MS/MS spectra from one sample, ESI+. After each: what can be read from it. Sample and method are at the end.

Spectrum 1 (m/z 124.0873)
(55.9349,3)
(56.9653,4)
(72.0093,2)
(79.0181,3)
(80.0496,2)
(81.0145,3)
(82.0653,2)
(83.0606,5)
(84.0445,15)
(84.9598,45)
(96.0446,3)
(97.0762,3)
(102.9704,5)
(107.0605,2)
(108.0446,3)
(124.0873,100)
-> Tentative composition C6H10N3+. The call may need more than this one scan. RT = 3.9 min

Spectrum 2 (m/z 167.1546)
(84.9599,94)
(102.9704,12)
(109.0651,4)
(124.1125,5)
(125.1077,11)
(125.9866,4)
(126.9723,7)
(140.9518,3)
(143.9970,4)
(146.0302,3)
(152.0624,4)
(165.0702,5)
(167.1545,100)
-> Tentative composition C10H19N2+. The call may need more than this one scan. RT = 3.9 min

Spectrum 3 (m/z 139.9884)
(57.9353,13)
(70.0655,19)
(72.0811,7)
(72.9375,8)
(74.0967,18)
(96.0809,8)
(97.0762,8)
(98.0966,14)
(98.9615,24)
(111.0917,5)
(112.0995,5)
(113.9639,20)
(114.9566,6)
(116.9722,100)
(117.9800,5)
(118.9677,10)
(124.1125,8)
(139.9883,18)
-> Reads as inorganic or metal-containing ion. RT = 3.9 min

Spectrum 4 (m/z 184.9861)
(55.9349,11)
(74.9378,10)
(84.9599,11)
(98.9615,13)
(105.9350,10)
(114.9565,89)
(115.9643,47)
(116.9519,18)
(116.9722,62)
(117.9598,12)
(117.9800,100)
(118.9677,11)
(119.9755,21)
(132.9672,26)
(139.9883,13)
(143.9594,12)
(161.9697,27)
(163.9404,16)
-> Reads as inorganic or metal-containing ion. A better scan would help confirm this. RT = 4.0 min

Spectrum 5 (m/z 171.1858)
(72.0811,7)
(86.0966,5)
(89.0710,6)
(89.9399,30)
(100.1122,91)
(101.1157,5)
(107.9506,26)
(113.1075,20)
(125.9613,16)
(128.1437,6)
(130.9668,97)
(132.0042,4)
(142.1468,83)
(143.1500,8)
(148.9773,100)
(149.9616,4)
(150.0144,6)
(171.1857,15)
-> The ion is C10H23N2+. A better scan would help confirm this. Much of the strong signal is not assigned to this ion. RT = 4.0 min

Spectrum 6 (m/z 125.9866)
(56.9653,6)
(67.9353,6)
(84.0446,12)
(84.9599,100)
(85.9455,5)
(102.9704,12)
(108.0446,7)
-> Likely calcium adduct ion: CaC3H4NO2+. RT = 4.0 min

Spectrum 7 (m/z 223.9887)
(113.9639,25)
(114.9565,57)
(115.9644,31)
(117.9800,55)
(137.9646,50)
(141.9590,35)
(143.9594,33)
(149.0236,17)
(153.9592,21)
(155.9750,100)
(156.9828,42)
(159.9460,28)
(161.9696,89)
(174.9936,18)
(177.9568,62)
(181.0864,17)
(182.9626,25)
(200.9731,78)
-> Reads as inorganic or metal-containing ion. RT = 4.0 min

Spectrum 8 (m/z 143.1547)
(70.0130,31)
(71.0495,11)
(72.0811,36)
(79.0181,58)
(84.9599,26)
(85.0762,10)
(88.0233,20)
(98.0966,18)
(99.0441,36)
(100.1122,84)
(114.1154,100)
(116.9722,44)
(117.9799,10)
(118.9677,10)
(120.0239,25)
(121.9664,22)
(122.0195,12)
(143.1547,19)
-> Ion C8H19N2+, likely [M+H]+ of C8H18N2; structure open. Much of the strong signal is not assigned to this ion. RT = 4.1 min

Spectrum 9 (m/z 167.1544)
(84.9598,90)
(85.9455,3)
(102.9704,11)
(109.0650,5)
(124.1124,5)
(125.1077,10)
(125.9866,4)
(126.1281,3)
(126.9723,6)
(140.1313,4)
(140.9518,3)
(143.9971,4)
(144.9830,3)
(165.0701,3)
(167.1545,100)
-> Tentative composition C10H19N2+. The call may need more than this one scan. RT = 4.1 min

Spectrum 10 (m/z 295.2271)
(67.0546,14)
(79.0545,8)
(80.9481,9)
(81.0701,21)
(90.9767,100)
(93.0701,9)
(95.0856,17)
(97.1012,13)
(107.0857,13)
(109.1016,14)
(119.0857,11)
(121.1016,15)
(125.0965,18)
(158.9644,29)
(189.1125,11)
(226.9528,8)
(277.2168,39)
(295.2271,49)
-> Ion C18H31O3+, likely [M+H]+ of C18H30O3; structure open. RT = 4.1 min.
Fragment ions: 67.0546: C5H7+ | 79.0545: C6H7+ | 81.0701: C6H9+ | 93.0701: C7H9+ | 95.0856: C7H11+ | 97.1012: C7H13+ | 107.0857: C8H11+ | 109.1016: C8H13+ | 119.0857: C9H11+ | 121.1016: C9H13+ | 125.0965: C8H13O+ | 277.2168: C18H29O2+ | 295.2271: C18H31O3+ precursor

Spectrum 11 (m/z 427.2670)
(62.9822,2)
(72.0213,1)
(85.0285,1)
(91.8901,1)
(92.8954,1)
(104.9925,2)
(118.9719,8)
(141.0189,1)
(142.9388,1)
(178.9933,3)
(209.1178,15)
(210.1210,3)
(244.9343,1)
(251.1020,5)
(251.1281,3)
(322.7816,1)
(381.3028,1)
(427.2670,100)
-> The ion is C21H40NaO7+. Another ion of the same compound would help confirm this. RT = 4.1 min

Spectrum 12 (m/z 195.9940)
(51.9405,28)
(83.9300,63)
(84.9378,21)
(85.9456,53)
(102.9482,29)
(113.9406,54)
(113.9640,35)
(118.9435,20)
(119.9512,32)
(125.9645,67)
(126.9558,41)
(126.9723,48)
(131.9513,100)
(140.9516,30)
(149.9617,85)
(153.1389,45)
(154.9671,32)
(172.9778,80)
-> Reads as inorganic or metal-containing ion. RT = 4.1 min

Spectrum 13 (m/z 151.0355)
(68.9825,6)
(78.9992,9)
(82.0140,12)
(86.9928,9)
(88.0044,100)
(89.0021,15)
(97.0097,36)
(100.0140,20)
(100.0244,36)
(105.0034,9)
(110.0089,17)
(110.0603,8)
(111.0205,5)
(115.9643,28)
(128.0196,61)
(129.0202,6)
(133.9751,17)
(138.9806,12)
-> Likely magnesium adduct ion: MgC5H7N2O2+. A better scan would help confirm this. RT = 4.1 min

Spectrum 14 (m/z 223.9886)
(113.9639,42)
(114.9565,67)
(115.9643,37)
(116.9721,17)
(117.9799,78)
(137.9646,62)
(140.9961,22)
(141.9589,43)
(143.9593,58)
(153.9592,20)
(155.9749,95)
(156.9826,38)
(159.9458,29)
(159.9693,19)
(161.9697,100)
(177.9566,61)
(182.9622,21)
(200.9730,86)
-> Reads as inorganic or metal-containing ion. RT = 4.2 min

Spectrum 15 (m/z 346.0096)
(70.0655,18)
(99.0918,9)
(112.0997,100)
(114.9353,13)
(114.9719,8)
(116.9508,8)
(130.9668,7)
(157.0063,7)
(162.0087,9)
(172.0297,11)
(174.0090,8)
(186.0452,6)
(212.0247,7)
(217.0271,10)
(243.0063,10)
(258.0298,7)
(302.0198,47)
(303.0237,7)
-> Likely iron adduct ion: FeC10H14N2O8+. A better scan would help confirm this. RT = 4.2 min

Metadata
Sample origin: Homo sapiens
Acquired on: Q Exactive
Study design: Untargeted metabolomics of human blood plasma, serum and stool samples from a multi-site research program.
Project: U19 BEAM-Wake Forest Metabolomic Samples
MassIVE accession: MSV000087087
